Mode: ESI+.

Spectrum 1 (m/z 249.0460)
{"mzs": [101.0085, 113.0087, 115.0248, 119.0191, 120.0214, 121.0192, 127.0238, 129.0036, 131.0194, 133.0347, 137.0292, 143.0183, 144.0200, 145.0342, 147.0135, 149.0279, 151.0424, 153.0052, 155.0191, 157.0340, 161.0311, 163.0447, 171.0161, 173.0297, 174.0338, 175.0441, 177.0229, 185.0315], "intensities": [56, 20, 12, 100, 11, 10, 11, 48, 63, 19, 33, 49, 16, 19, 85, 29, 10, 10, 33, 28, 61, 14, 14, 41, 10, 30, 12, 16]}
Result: Mass differences fit CH2O2 + H2O to 185.0315. Formula: undetermined. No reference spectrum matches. Observed at 14 s.

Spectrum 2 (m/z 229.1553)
{"mzs": [70.0657, 96.0813, 98.0599, 114.0549, 114.0928, 116.0702, 119.0188, 124.0771, 142.0863, 143.0909, 170.0833, 182.0267, 229.1550], "intensities": [15, 3, 3, 7, 7, 4, 2, 7, 100, 6, 3, 6, 80], "assignment": ["C4H8N+", "", "", "C5H8NO2+", "", "", "", "", "C7H12NO2+ loss of C4H9NO", "", "", "", "C11H21N2O3+ (precursor)"]}
Result: [M]+ of C11H21N2O3; best candidate, uncertain: Tmap, CC(C(=O)N1CCCC1C(=O)[O-])[N+](C)(C)C. A better scan would help confirm this. (p = 0.57). Observed at 24 s.
Candidates for C11H20N2O3 [M]+, with the chance of each: Tmap, CC(C(=O)N1CCCC1C(=O)[O-])[N+](C)(C)C (0.57) | not listed (0.43)

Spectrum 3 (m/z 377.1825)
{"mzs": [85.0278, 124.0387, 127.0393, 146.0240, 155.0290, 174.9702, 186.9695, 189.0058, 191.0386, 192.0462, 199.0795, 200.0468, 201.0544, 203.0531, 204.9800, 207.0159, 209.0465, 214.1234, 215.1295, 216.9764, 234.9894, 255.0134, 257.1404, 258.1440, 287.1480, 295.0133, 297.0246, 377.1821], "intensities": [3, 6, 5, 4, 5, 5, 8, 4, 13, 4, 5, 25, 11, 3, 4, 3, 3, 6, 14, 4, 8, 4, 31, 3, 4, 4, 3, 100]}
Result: Mass differences fit C6H10O5 to 215.1295. Small ions: 85.0278 C4H5O2+. Formula: undetermined. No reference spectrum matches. Observed at 28 s.

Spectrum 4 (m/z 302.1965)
{"mzs": [84.0840, 85.0679, 123.1181, 143.0385, 145.0498, 150.0553, 162.0778, 202.1081, 203.1098, 302.1981], "intensities": [4, 5, 5, 5, 62, 4, 24, 100, 9, 21], "assignment": ["", "", "C9H15+", "", "C6H9O4+ (*CCOC(=O)CCC(=O)O)", "C8H8NO2+", "", "C9H16NO4+", "", "C15H28NO5+ (precursor)"]}
Result: [M+H]+ of C15H27NO5, probably CC1(C)CC(O)CC(C)(C)N1CCOC(=O)CCC(=O)O. (p = 0.72). Observed at 34 s.
Candidates for C15H27NO5 [M+H]+, with the chance of each: CC1(C)CC(O)CC(C)(C)N1CCOC(=O)CCC(=O)O (0.72) | not listed (0.28)

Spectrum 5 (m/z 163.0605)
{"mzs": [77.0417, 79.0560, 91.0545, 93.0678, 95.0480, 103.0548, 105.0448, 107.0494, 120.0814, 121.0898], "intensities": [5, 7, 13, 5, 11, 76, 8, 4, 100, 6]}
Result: Small ions: 105.0448 C6H5N2+. Formula: undetermined. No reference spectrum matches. Observed at 36 s.

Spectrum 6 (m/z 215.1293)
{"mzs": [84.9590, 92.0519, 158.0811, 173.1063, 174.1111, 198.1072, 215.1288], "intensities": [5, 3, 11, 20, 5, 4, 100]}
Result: Composition C12H15N4+; not identified further. A better scan would help confirm this. Observed at 37 s.

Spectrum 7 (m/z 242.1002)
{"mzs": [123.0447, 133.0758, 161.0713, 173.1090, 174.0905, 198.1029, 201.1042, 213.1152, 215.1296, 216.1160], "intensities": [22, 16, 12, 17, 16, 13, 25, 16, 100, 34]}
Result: Composition C9H17NNaO5+; not identified further. Another ion of the same compound would help confirm this. Much of the strong signal is not assigned to this ion. Observed at 38 s.

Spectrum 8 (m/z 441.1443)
{"mzs": [85.0287, 92.0498, 93.0573, 94.0655, 97.0289, 108.0449, 109.0479, 121.0524, 122.0621, 124.0872, 125.0902, 127.0385, 134.0606, 145.0499, 156.0117, 186.0336, 204.0442, 205.0460, 213.1139, 236.0912, 238.1081, 254.1026, 255.1080, 270.0980, 279.0911, 318.0642, 321.1020, 441.1444], "intensities": [7, 12, 4, 7, 5, 45, 4, 7, 10, 61, 4, 7, 7, 12, 29, 19, 98, 8, 4, 5, 6, 50, 9, 7, 9, 23, 12, 100], "assignment": ["C4H5O2+", "C6H6N+", "", "C6H8N+", "C5H5O2+", "C6H6NO+", "", "", "", "C6H10N3+ (*Nc1nc(C)cc(C)n1)", "", "C6H7O3+", "C8H8NO+", "C6H9O4+", "C6H6NO2S+", "", "", "", "", "", "C12H16NO4+", "C12H16NO5+ (*c1ccc(NC2OC(CO)C(O)C(O)C2O)cc1)", "", "C12H16NO6+", "", "C12H16NO7S+ (*S(=O)(=O)c1ccc(NC2OC(CO)C(O)C(O)C2O)cc1)", "", "C18H25N4O7S+ (precursor)"]}
Result: [M+H]+ of C18H24N4O7S, probably Cc1cc(C)nc(NS(=O)(=O)c2ccc(NC3OC(CO)C(O)C(O)C3O)cc2)n1. (p = 0.77). Observed at 66 s.
Candidates for C18H24N4O7S [M+H]+, with the chance of each: Cc1cc(C)nc(NS(=O)(=O)c2ccc(NC3OC(CO)C(O)C(O)C3O)cc2)n1 (0.77) | not listed (0.23)

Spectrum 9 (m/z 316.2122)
{"mzs": [84.0810, 85.0656, 99.0442, 102.0916, 115.0388, 123.1145, 144.0669, 159.0650, 176.0918, 177.0982, 216.1235, 217.1265, 242.1411, 316.2129], "intensities": [4, 7, 10, 6, 13, 2, 7, 37, 20, 3, 100, 6, 3, 24], "assignment": ["", "C5H9O+", "C5H7O2+", "C5H12NO+", "C5H7O3+", "", "C6H10NO3+", "C7H11O4+", "C7H14NO4+", "", "C10H18NO4+", "", "", "C16H30NO5+ (precursor)"]}
Result: [M+H]+ of C16H29NO5; best candidate, uncertain: COC(=O)CCC(=O)OCCN1C(C)(C)CC(O)CC1(C)C. (p = 0.65). Observed at 92 s.
Candidates for C16H29NO5 [M+H]+, with the chance of each: COC(=O)CCC(=O)OCCN1C(C)(C)CC(O)CC1(C)C (0.65) | C=C(CC(=O)OC)OOCCN1C(C)(C)CC(O)CC1(C)C (0.06) | COC(=O)CCC(=O)OCCN1C(C)(C)CCC(O)C1(C)C (0.03) | not listed (0.26)

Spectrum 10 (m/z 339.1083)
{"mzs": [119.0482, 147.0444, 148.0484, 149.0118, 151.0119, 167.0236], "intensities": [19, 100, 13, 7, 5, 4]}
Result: Candidate ion formulas, none certain: C17H15N4O4+, score 0.21. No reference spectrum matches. Observed at 96 s.

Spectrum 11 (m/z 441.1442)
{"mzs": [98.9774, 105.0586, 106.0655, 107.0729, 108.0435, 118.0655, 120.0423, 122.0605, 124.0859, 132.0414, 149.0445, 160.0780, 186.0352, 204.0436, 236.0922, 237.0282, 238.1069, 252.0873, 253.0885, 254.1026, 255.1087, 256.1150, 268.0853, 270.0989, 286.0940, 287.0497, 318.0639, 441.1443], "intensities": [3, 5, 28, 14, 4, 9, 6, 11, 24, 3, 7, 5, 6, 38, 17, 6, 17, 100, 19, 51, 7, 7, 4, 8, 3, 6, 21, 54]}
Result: Small ions: 122.0605 C7H8NO+, 118.0655 C8H8N+, 106.0655 C7H8N+. Formula: undetermined. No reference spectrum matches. Observed at 121 s.

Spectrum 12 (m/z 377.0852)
{"mzs": [89.0387, 117.0328, 124.9939, 135.0450, 136.0472, 143.0015, 145.0286, 146.0315, 161.0125, 163.0390, 164.0426, 185.0182, 189.0051, 197.0424, 203.0216, 215.0536, 231.0186, 249.0285, 255.0181, 256.0264, 267.0388, 273.0280, 274.0288, 331.0787, 359.0722, 360.0748, 375.1263, 377.0829], "intensities": [6, 6, 4, 18, 5, 7, 11, 4, 4, 100, 19, 6, 4, 14, 3, 29, 7, 4, 7, 4, 7, 18, 7, 4, 11, 5, 3, 95], "assignment": ["C7H5+", "", "", "C8H7O2+", "", "", "C9H5O2+", "", "", "C9H7O3+", "", "", "", "C7H10NaO5+", "", "C7H12NaO6+", "", "", "", "", "", "", "", "", "", "", "", "C16H18NaO9+ (precursor)"]}
Result: [M+Na]+ of C16H18O9; best candidate, uncertain: Chlorogenic Acid, O=C(C=Cc1ccc(O)c(O)c1)OC1CC(O)(C(=O)O)CC(O)C1O. (p = 0.55). Observed at 128 s.
Candidates for C16H18O9 [M+Na]+, with the chance of each: Chlorogenic Acid, O=C(C=Cc1ccc(O)c(O)c1)OC1CC(O)(C(=O)O)CC(O)C1O (0.55) | Cryptochlorogenic acid, O=C(C=Cc1ccc(O)c(O)c1)OC1C(O)CC(O)(C(=O)O)CC1O (0.13) | 1-Caffeoylquinic acid, O=C(C=Cc1ccc(O)c(O)c1)OC1(C(=O)O)CC(O)C(O)C(O)C1 (0.05) | not listed (0.27)

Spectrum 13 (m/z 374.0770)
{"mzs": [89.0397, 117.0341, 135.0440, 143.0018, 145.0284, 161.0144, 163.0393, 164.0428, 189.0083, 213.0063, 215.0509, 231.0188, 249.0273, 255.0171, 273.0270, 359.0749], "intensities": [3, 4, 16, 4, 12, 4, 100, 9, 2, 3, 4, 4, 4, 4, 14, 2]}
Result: Formula: undetermined. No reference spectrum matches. Observed at 130 s.

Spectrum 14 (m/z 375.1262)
{"mzs": [117.0326, 118.0869, 131.0026, 135.0443, 136.0484, 145.0278, 149.0120, 163.0395, 164.0433, 177.0453, 195.0509, 199.0956, 205.0073, 215.0546, 237.0088, 241.1061, 255.0194, 303.0746, 321.0896, 375.1272], "intensities": [4, 7, 3, 8, 4, 6, 8, 53, 11, 3, 3, 29, 4, 9, 4, 7, 3, 7, 3, 100], "assignment": ["", "", "", "C8H7O2+", "", "", "", "C9H7O3+", "", "", "C6H11O7+", "C8H16NaO4+", "", "C9H11O6+", "", "C10H18NaO5+", "", "", "", "C14H24NaO10+ (precursor)"]}
Result: Tentative composition C14H24NaO10+. (p = 0.69). Observed at 157 s.

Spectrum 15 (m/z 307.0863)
{"mzs": [65.0395, 92.0518, 93.0344, 95.0607, 96.0686, 108.0449, 120.0447, 121.0488, 122.0699, 123.0797, 124.0870, 125.0709, 125.0895, 136.0396, 139.0393, 148.0510, 149.0555, 184.0062, 185.0074, 186.0034, 186.0334, 204.0440, 205.0497, 213.1140, 214.1169, 241.1084, 242.1106, 307.0867], "intensities": [4, 4, 14, 9, 15, 15, 46, 4, 10, 59, 100, 5, 7, 26, 3, 50, 4, 42, 3, 3, 14, 71, 5, 11, 3, 55, 4, 70], "assignment": ["", "", "C6H5O+", "C5H7N2+", "", "C6H6NO+", "C7H6NO+ (*c1ccc(NC=O)cc1)", "", "", "C6H9N3+•", "C6H10N3+ (*Nc1nc(C)cc(C)n1)", "C6H9N2O+", "", "C7H6NO2+", "", "C7H6N3O+", "", "C7H6NO3S+ (*S(=O)(=O)c1ccc(NC=O)cc1)", "", "", "C6H8N3O2S+ (*S(=O)(=O)Nc1nc(C)cc(C)n1)", "C6H10N3O3S+", "", "C12H13N4+ loss of CH2O3S", "", "C13H13N4O+ loss of H2O2S", "", "C13H15N4O3S+ (precursor)"]}
Result: [M+H]+ of C13H14N4O3S, probably Cc1cc(C)nc(NS(=O)(=O)c2ccc(NC=O)cc2)n1. Class: Benzene and substituted derivatives. (p = 0.72). Observed at 160 s.
Candidates for C13H14N4O3S [M+H]+, with the chance of each: Cc1cc(C)nc(NS(=O)(=O)c2ccc(NC=O)cc2)n1 (0.72) | not listed (0.28)

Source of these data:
Source given for the study: food metagenome
MS platform: maXis
Extract: ethanol
Method: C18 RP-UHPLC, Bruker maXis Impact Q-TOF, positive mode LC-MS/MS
Material: food and beverage
Project: Global Foodomics dataset 3500
